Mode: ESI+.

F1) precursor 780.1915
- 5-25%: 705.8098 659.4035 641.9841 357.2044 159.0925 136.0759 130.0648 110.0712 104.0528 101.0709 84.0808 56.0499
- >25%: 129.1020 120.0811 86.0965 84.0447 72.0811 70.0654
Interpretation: Small ions: 159.0925 C10H11N2+, 136.0759 C8H10NO+, 130.0648 C9H8N+, 120.0811 C8H10N+, 110.0712 C5H8N3+, 101.0709 C4H9N2O+, 86.0965 C5H12N+, 84.0808 C5H10N+, 84.0447 C4H6NO+, 72.0811 C4H10N+, 70.0654 C4H8N+, 56.0499 C3H6N+. Possible markers: 136.0759 (tyrosine immonium), 120.0811 (phenylalanine immonium), 110.0712 (histidine immonium). RT 342 s.

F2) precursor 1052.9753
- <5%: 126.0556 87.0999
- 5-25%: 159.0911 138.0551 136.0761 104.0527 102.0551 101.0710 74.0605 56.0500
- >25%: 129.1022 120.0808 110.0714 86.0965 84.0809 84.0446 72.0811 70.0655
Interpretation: Small ions: 159.0911 C10H11N2+, 138.0551 C7H8NO2+, 136.0761 C8H10NO+, 129.1022 C6H13N2O+, 120.0808 C8H10N+, 110.0714 C5H8N3+, 102.0551 C4H8NO2+, 101.0710 C4H9N2O+, 86.0965 C5H12N+, 84.0809 C5H10N+, 84.0446 C4H6NO+, 74.0605 C3H8NO+, 72.0811 C4H10N+, 70.0655 C4H8N+, 56.0500 C3H6N+. Possible markers: 159.0911 (tryptophan immonium), 136.0761 (tyrosine immonium), 120.0808 (phenylalanine immonium). RT 313 s.

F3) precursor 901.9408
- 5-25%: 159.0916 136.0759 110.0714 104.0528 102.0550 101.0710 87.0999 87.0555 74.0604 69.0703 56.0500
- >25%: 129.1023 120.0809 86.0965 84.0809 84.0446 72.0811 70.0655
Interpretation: Small ions: 159.0916 C10H11N2+, 136.0759 C8H10NO+, 129.1023 C6H13N2O+, 120.0809 C8H10N+, 110.0714 C5H8N3+, 102.0550 C4H8NO2+, 101.0710 C4H9N2O+, 87.0555 C3H7N2O+, 86.0965 C5H12N+, 84.0809 C5H10N+, 84.0446 C4H6NO+, 74.0604 C3H8NO+, 72.0811 C4H10N+, 70.0655 C4H8N+, 69.0703 C5H9+, 56.0500 C3H6N+. Possible markers: 136.0759 (tyrosine immonium), 120.0809 (phenylalanine immonium), 110.0714 (histidine immonium). RT 309 s.

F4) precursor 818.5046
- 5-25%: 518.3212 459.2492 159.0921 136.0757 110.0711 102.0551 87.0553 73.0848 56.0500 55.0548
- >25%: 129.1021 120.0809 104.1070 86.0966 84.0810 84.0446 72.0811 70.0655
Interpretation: Small ions: 159.0921 C10H11N2+, 136.0757 C8H10NO+, 129.1021 C6H13N2O+, 120.0809 C8H10N+, 110.0711 C5H8N3+, 104.1070 C5H14NO+, 102.0551 C4H8NO2+, 87.0553 C3H7N2O+, 86.0966 C5H12N+, 84.0810 C5H10N+, 84.0446 C4H6NO+, 72.0811 C4H10N+, 70.0655 C4H8N+, 56.0500 C3H6N+, 55.0548 C4H7+. Possible markers: 136.0757 (tyrosine immonium), 120.0809 (phenylalanine immonium), 104.1070 (choline). RT 375 s.

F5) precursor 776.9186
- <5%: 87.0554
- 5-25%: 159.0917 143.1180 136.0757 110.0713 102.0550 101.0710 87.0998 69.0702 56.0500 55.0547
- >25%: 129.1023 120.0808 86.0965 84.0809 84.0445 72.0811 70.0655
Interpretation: Small ions: 159.0917 C10H11N2+, 143.1180 C7H15N2O+, 136.0757 C8H10NO+, 129.1023 C6H13N2O+, 120.0808 C8H10N+, 110.0713 C5H8N3+, 102.0550 C4H8NO2+, 101.0710 C4H9N2O+, 86.0965 C5H12N+, 84.0809 C5H10N+, 84.0445 C4H6NO+, 72.0811 C4H10N+, 70.0655 C4H8N+, 69.0702 C5H9+, 56.0500 C3H6N+, 55.0547 C4H7+. Possible markers: 136.0757 (tyrosine immonium), 120.0808 (phenylalanine immonium), 110.0713 (histidine immonium). RT 290 s.

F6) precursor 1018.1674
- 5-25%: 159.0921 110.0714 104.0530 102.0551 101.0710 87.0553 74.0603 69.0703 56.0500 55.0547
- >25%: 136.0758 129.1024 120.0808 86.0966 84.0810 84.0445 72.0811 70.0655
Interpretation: Small ions: 159.0921 C10H11N2+, 136.0758 C8H10NO+, 129.1024 C6H13N2O+, 120.0808 C8H10N+, 110.0714 C5H8N3+, 102.0551 C4H8NO2+, 101.0710 C4H9N2O+, 87.0553 C3H7N2O+, 86.0966 C5H12N+, 84.0810 C5H10N+, 84.0445 C4H6NO+, 74.0603 C3H8NO+, 72.0811 C4H10N+, 70.0655 C4H8N+, 69.0703 C5H9+, 56.0500 C3H6N+, 55.0547 C4H7+. Possible markers: 136.0758 (tyrosine immonium), 120.0808 (phenylalanine immonium), 110.0714 (histidine immonium). RT 280 s.

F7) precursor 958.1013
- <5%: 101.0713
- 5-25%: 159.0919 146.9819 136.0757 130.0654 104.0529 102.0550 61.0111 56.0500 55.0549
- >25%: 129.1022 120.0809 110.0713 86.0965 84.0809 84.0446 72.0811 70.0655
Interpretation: Small ions: 159.0919 C10H11N2+, 136.0757 C8H10NO+, 130.0654 C9H8N+, 129.1022 C6H13N2O+, 120.0809 C8H10N+, 110.0713 C5H8N3+, 102.0550 C4H8NO2+, 86.0965 C5H12N+, 84.0809 C5H10N+, 84.0446 C4H6NO+, 72.0811 C4H10N+, 70.0655 C4H8N+, 56.0500 C3H6N+, 55.0549 C4H7+. Possible markers: 136.0757 (tyrosine immonium), 120.0809 (phenylalanine immonium), 110.0713 (histidine immonium). RT 342 s.

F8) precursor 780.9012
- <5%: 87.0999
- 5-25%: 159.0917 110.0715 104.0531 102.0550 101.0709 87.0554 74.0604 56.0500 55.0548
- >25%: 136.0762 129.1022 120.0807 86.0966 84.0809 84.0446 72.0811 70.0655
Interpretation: Small ions: 159.0917 C10H11N2+, 136.0762 C8H10NO+, 129.1022 C6H13N2O+, 120.0807 C8H10N+, 110.0715 C5H8N3+, 102.0550 C4H8NO2+, 101.0709 C4H9N2O+, 87.0554 C3H7N2O+, 86.0966 C5H12N+, 84.0809 C5H10N+, 84.0446 C4H6NO+, 74.0604 C3H8NO+, 72.0811 C4H10N+, 70.0655 C4H8N+, 56.0500 C3H6N+, 55.0548 C4H7+. Possible markers: 136.0762 (tyrosine immonium), 120.0807 (phenylalanine immonium), 110.0715 (histidine immonium). RT 322 s.

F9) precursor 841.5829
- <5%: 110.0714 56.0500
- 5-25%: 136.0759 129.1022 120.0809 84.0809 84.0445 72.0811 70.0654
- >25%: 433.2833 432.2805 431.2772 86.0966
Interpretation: Small ions: 136.0759 C8H10NO+, 129.1022 C6H13N2O+, 120.0809 C8H10N+, 86.0966 C5H12N+, 84.0809 C5H10N+, 84.0445 C4H6NO+, 72.0811 C4H10N+, 70.0654 C4H8N+. Possible markers: 86.0966 (leucine or isoleucine immonium), 70.0654 (proline immonium). RT 284 s.

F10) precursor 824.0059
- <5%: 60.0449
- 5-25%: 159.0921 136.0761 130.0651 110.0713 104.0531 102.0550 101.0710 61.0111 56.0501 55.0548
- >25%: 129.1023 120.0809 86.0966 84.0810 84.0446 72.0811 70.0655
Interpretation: Small ions: 159.0921 C10H11N2+, 136.0761 C8H10NO+, 130.0651 C9H8N+, 129.1023 C6H13N2O+, 120.0809 C8H10N+, 110.0713 C5H8N3+, 102.0550 C4H8NO2+, 101.0710 C4H9N2O+, 86.0966 C5H12N+, 84.0810 C5H10N+, 84.0446 C4H6NO+, 72.0811 C4H10N+, 70.0655 C4H8N+, 56.0501 C3H6N+, 55.0548 C4H7+. Possible markers: 136.0761 (tyrosine immonium), 120.0809 (phenylalanine immonium), 110.0713 (histidine immonium). RT 347 s.

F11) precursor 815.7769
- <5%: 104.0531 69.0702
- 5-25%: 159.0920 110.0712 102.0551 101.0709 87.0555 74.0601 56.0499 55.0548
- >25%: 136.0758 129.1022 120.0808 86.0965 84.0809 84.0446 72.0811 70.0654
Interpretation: Small ions: 159.0920 C10H11N2+, 136.0758 C8H10NO+, 129.1022 C6H13N2O+, 120.0808 C8H10N+, 110.0712 C5H8N3+, 102.0551 C4H8NO2+, 101.0709 C4H9N2O+, 87.0555 C3H7N2O+, 86.0965 C5H12N+, 84.0809 C5H10N+, 84.0446 C4H6NO+, 74.0601 C3H8NO+, 72.0811 C4H10N+, 70.0654 C4H8N+, 56.0499 C3H6N+, 55.0548 C4H7+. Possible markers: 136.0758 (tyrosine immonium), 120.0808 (phenylalanine immonium), 110.0712 (histidine immonium). RT 310 s.

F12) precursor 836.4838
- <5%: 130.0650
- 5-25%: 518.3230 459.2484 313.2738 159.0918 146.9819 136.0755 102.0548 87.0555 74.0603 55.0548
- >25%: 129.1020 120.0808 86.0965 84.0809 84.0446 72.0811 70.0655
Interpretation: Small ions: 159.0918 C10H11N2+, 120.0808 C8H10N+, 102.0548 C4H8NO2+, 87.0555 C3H7N2O+, 86.0965 C5H12N+, 84.0809 C5H10N+, 84.0446 C4H6NO+, 74.0603 C3H8NO+, 72.0811 C4H10N+, 70.0655 C4H8N+, 55.0548 C4H7+. Possible markers: 120.0808 (phenylalanine immonium), 86.0965 (leucine or isoleucine immonium), 84.0809 (lysine or pipecolate immonium). RT 370 s.

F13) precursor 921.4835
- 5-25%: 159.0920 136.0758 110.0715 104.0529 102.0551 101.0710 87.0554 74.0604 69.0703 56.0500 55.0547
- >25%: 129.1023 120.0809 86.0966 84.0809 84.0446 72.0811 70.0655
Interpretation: Small ions: 159.0920 C10H11N2+, 136.0758 C8H10NO+, 129.1023 C6H13N2O+, 120.0809 C8H10N+, 110.0715 C5H8N3+, 102.0551 C4H8NO2+, 101.0710 C4H9N2O+, 87.0554 C3H7N2O+, 86.0966 C5H12N+, 84.0809 C5H10N+, 84.0446 C4H6NO+, 74.0604 C3H8NO+, 72.0811 C4H10N+, 70.0655 C4H8N+, 69.0703 C5H9+, 56.0500 C3H6N+, 55.0547 C4H7+. Possible markers: 136.0758 (tyrosine immonium), 120.0809 (phenylalanine immonium), 110.0715 (histidine immonium). RT 279 s.

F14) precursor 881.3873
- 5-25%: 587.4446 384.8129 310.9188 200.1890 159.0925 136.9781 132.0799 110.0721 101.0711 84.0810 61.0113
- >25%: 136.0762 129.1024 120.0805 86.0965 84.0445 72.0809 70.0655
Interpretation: Small ions: 136.0762 C8H10NO+, 129.1024 C6H13N2O+, 120.0805 C8H10N+, 101.0711 C4H9N2O+, 86.0965 C5H12N+, 84.0810 C5H10N+, 84.0445 C4H6NO+, 72.0809 C4H10N+, 70.0655 C4H8N+. Possible markers: 136.0762 (tyrosine immonium), 120.0805 (phenylalanine immonium), 86.0965 (leucine or isoleucine immonium). RT 403 s.

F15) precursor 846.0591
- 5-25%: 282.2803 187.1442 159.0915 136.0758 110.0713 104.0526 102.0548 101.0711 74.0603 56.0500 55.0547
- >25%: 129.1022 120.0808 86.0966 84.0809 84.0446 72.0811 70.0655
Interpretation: Small ions: 159.0915 C10H11N2+, 136.0758 C8H10NO+, 129.1022 C6H13N2O+, 120.0808 C8H10N+, 110.0713 C5H8N3+, 102.0548 C4H8NO2+, 101.0711 C4H9N2O+, 86.0966 C5H12N+, 84.0809 C5H10N+, 84.0446 C4H6NO+, 74.0603 C3H8NO+, 72.0811 C4H10N+, 70.0655 C4H8N+, 56.0500 C3H6N+, 55.0547 C4H7+. Possible markers: 136.0758 (tyrosine immonium), 120.0808 (phenylalanine immonium), 110.0713 (histidine immonium). RT 353 s.

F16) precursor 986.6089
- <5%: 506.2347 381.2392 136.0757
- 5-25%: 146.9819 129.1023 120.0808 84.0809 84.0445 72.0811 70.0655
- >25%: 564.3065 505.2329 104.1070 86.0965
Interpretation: Small ions: 129.1023 C6H13N2O+, 120.0808 C8H10N+, 104.1070 C5H14NO+, 86.0965 C5H12N+, 84.0809 C5H10N+, 84.0445 C4H6NO+, 72.0811 C4H10N+, 70.0655 C4H8N+. Possible markers: 104.1070 (choline), 86.0965 (leucine or isoleucine immonium). RT 345 s.

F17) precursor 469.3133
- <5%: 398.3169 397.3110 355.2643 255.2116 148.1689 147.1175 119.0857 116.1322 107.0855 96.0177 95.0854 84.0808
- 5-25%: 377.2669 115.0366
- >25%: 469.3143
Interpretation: Small ions: 119.0857 C9H11+, 95.0854 C7H11+. RT 307 s.

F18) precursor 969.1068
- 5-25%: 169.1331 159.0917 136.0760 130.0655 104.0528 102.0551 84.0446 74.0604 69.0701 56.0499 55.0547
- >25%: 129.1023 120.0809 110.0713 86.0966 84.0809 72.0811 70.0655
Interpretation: Small ions: 159.0917 C10H11N2+, 136.0760 C8H10NO+, 130.0655 C9H8N+, 129.1023 C6H13N2O+, 120.0809 C8H10N+, 110.0713 C5H8N3+, 102.0551 C4H8NO2+, 86.0966 C5H12N+, 84.0809 C5H10N+, 84.0446 C4H6NO+, 74.0604 C3H8NO+, 72.0811 C4H10N+, 70.0655 C4H8N+, 69.0701 C5H9+, 56.0499 C3H6N+, 55.0547 C4H7+. Possible markers: 136.0760 (tyrosine immonium), 120.0809 (phenylalanine immonium), 110.0713 (histidine immonium). RT 341 s.

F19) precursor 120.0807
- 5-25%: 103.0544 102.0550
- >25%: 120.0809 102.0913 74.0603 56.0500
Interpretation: The ion is C8H10N+. Possibly formed in the source. Some main peaks are unassigned, so the spectrum may be mixed. RT 549 s.

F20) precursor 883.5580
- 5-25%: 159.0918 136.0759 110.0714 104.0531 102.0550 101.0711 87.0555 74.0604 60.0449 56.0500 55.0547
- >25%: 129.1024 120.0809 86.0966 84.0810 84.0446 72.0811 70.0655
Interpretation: Small ions: 159.0918 C10H11N2+, 136.0759 C8H10NO+, 129.1024 C6H13N2O+, 120.0809 C8H10N+, 110.0714 C5H8N3+, 102.0550 C4H8NO2+, 101.0711 C4H9N2O+, 87.0555 C3H7N2O+, 86.0966 C5H12N+, 84.0810 C5H10N+, 84.0446 C4H6NO+, 74.0604 C3H8NO+, 72.0811 C4H10N+, 70.0655 C4H8N+, 60.0449 C2H6NO+, 56.0500 C3H6N+, 55.0547 C4H7+. Possible markers: 136.0759 (tyrosine immonium), 120.0809 (phenylalanine immonium), 110.0714 (histidine immonium). RT 295 s.
